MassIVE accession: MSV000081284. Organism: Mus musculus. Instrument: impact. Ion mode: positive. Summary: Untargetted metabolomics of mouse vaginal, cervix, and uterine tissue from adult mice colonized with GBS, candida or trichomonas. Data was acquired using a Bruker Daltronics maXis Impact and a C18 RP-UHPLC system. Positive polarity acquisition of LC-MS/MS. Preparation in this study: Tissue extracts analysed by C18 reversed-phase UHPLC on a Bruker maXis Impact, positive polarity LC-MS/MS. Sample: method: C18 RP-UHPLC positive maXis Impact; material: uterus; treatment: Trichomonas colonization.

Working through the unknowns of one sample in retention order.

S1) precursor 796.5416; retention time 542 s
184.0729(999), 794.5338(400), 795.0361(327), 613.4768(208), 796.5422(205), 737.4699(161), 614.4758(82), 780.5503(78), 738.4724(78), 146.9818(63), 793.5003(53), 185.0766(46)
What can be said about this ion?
Ion formula probably C42H80NNaO9P+.
Peaks: m/z 146.9818 C2H5NaO4P+ | m/z 796.5422 C42H80NNaO9P+ precursor

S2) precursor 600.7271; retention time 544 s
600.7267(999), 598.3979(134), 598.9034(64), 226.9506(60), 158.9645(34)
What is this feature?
Likely inorganic or metal-containing ion.

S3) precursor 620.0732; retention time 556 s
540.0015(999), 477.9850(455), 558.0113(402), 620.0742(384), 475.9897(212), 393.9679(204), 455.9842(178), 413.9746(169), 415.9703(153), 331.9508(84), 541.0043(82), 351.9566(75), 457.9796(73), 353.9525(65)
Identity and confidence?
Likely inorganic or metal-containing ion.

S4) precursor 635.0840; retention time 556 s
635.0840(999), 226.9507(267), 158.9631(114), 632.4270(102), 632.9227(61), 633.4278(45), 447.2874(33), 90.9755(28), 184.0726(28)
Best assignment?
Likely inorganic or metal-containing ion.

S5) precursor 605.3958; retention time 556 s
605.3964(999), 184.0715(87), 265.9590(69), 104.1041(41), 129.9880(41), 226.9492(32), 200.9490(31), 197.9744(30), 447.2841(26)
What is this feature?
Ion formula probably C30H58N2O8P+. This scan alone may not settle the call.

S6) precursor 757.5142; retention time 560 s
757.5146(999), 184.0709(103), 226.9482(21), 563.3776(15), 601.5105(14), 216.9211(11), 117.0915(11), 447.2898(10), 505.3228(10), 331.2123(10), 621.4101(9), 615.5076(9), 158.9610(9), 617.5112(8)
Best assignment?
Likely the lipid PS O-34:5 (C40H70NO9P, [M+NH4]+).
Peaks: m/z 117.0915 C6H13O2+ | m/z 331.2123 C17H31O6+ | m/z 563.3776 C32H54NO5P+• | m/z 757.5146 C40H74N2O9P+ precursor

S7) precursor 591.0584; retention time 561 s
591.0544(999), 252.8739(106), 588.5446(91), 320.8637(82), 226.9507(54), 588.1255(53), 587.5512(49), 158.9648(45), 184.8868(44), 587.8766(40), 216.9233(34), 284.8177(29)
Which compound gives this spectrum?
Likely inorganic or metal-containing ion.

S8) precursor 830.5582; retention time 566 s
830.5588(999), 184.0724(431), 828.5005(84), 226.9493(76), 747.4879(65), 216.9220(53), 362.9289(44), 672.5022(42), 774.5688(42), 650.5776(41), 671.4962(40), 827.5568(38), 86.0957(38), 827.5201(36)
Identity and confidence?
Ion formula probably C44H81NO11P+.
